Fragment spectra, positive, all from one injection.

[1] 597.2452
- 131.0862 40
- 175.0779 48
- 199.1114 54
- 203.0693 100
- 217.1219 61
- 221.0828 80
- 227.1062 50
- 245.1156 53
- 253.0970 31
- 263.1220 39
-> Low-mass fragments fit 131.0862 C10H11+. Eluted at 315 s.

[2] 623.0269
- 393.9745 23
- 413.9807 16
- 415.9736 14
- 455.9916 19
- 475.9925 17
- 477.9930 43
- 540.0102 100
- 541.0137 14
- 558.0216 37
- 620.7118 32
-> Likely inorganic or metal-containing ion. A better scan would help confirm this. Confidence 0.78. Eluted at 546 s.

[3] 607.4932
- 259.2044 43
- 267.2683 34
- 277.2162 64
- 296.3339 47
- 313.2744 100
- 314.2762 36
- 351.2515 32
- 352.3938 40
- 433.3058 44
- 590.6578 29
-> Ion formula probably C37H67O6+. Eluted at 549 s.

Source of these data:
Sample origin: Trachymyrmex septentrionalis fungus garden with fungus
Acquired on: maXis
This injection: extract: dichloromethane-methanol 2:1; method: C18 reverse phase, ESI positive, maXis Q-TOF; strain: JKS1884; material: fungus garden
Project: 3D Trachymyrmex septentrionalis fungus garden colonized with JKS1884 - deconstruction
